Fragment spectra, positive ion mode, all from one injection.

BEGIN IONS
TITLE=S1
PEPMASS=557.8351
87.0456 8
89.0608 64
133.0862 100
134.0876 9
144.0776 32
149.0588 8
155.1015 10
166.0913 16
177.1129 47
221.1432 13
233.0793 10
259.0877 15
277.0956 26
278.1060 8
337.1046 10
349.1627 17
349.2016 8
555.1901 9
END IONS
Fragments with one fitting formula: 89.0608 C4H9O2+, 87.0456 C4H7O2+. No formula scored well. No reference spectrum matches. tR 240 s.

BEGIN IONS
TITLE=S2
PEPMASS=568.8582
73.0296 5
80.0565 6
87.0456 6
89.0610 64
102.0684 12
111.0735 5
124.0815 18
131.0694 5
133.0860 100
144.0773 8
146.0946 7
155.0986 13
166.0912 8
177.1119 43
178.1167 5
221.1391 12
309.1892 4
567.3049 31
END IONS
Fragments with one fitting formula: 89.0610 C4H9O2+, 87.0456 C4H7O2+, 73.0296 C3H5O2+. No formula scored well. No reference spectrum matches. tR 242 s.

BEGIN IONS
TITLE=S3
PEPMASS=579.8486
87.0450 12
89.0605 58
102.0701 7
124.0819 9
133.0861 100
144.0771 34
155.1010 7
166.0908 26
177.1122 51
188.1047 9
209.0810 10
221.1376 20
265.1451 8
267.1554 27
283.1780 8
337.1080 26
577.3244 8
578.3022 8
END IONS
Fragments with one fitting formula: 89.0605 C4H9O2+, 87.0450 C4H7O2+. No formula scored well. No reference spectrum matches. tR 242 s.

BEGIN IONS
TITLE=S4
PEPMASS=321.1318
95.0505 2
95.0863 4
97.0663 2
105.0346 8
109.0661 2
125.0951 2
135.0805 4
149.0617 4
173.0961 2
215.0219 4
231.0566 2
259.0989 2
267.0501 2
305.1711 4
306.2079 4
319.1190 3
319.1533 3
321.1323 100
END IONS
Best ion formula, uncertain: C17H21O6+. A better scan would help confirm this. tR 243 s.

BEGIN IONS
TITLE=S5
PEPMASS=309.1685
92.0506 11
93.0704 9 C7H9+
99.0446 8 C5H7O2+
105.0358 10
107.0870 11 C8H11+
121.1010 10 C9H13+
123.0804 9 C8H11O+
125.0958 8 C8H13O+
133.1016 11 C10H13+
135.0799 8 C9H11O+
137.0966 10 C9H13O+
145.1019 13 C11H13+
147.1179 9 C11H15+
149.0955 9 C10H13O+
156.0104 11
156.0766 27
307.1906 9
309.1685 100 precursor
END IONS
Best ion formula, uncertain: C17H25O5+. A better scan would help confirm this. Estimated probability 0.72. tR 244 s.

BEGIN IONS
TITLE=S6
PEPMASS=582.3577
73.0303 9
80.0563 20
87.0456 10 C4H7O2+
89.0604 76
102.0684 33
107.0494 9 C7H7O+
111.0743 9
124.0809 24
133.0864 100
134.0911 8
146.0923 17
177.1129 43
181.0495 9 C9H9O4+
221.1374 11
265.1436 13 C15H21O4+
267.1570 37 C15H23O4+
337.1045 20
579.3513 12
END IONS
Best ion formula, uncertain: C38H48NO4+. Another ion of the same compound would help confirm this. Estimated probability 0.64. tR 245 s.

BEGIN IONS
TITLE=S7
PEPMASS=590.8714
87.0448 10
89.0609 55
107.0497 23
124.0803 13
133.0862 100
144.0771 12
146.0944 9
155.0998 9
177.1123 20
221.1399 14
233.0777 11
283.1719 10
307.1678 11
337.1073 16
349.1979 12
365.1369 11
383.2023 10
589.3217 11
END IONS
Fragments with one fitting formula: 89.0609 C4H9O2+, 87.0448 C4H7O2+. No formula scored well. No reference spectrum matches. tR 245 s.

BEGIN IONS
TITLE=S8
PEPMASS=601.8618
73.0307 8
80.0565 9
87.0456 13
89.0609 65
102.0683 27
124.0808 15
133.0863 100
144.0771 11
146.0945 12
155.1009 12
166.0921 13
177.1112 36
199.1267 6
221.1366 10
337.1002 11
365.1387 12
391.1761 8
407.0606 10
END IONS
Fragments with one fitting formula: 89.0609 C4H9O2+, 87.0456 C4H7O2+. No formula scored well. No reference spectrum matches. tR 245 s.

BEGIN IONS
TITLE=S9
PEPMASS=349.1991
97.1014 3 C7H13+
99.0427 5 C5H7O2+
105.0357 3
107.0866 6 C8H11+
119.0852 4 C9H11+
125.0959 7 C8H13O+
149.0601 6 C9H9O2+
149.0964 3 C10H13O+
153.0915 5 C9H13O2+
157.1052 3
163.1133 5 C11H15O+
165.0900 3 C10H13O2+
205.0852 3 C12H13O3+
245.1176 19 C15H17O3+
333.2161 4
347.1484 6
347.1824 8
349.1999 100 precursor
END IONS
Best ion formula, uncertain: C20H29O5+. A better scan would help confirm this. Estimated probability 0.80. tR 246 s.

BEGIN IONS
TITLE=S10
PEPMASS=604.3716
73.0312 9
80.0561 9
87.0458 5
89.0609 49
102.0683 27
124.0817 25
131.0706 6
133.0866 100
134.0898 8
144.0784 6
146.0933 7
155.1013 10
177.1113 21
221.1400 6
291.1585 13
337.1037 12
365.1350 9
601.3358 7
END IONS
Fragments with one fitting formula: 89.0609 C4H9O2+, 87.0458 C4H7O2+. No formula scored well. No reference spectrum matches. tR 247 s.

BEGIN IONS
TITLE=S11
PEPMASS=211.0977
77.0405 6
95.0508 10 C6H7O+
105.0350 100 C7H5O+ benzoyl
106.0382 7
149.0605 47 C9H9O2+ (*CCOC(=O)c1ccccc1)
150.0635 3
END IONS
[M+H]+ of C11H14O4, probably 2-(2-Hydroxyethoxy)ethyl benzoate, O=C(OCCOCCO)c1ccccc1. Likely class: Benzene and substituted derivatives. Estimated probability 0.75. tR 248 s.
Chance of each structure for C11H14O4 [M+H]+: 2-(2-Hydroxyethoxy)ethyl benzoate, O=C(OCCOCCO)c1ccccc1, p=0.75; not listed, p=0.25

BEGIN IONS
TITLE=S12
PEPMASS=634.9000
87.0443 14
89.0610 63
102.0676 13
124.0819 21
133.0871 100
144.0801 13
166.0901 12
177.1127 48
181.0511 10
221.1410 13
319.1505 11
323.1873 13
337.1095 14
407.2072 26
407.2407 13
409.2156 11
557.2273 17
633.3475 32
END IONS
Fragments with one fitting formula: 89.0610 C4H9O2+, 87.0443 C4H7O2+. No formula scored well. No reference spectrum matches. tR 249 s.

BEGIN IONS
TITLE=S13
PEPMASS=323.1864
105.0337 4 C7H5O+
107.0869 7 C8H11+
113.0618 4
123.0812 6 C8H11O+
135.0818 3 C9H11O+
137.0975 4 C9H13O+
141.0938 4
145.0637 4 C10H9O+
151.0742 4 C9H11O2+
215.0250 6
221.1168 4 C13H17O3+
249.1464 10 C15H21O3+
250.1532 4
305.1740 9 C18H25O4+
307.1895 4
321.1362 7
321.1693 10
323.1863 100 precursor
END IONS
Best ion formula, uncertain: C18H27O5+. A better scan would help confirm this. Estimated probability 0.77. tR 249 s.

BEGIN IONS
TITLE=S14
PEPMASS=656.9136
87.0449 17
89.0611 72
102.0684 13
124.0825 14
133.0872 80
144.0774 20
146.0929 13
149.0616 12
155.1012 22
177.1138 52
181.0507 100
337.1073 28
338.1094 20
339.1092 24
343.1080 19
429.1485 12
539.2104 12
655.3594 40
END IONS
Fragments with one fitting formula: 89.0611 C4H9O2+, 87.0449 C4H7O2+. No formula scored well. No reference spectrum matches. tR 251 s.

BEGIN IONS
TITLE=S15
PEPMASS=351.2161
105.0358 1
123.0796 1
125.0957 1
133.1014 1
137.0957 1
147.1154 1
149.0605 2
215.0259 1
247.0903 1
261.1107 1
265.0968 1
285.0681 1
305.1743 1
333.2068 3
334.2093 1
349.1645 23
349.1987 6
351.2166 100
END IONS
Best ion formula, uncertain: C20H31O5+. A better scan would help confirm this. tR 254 s.

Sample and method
Sample origin: Homo sapiens
Mass spectrometer: maXis
Preparation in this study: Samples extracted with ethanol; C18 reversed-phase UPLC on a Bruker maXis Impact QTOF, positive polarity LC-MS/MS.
This injection: clinical group: healthy late preterm infant; method: C18 RP-UPLC maXis Impact positive mode; material: oral cavity swab
Tags: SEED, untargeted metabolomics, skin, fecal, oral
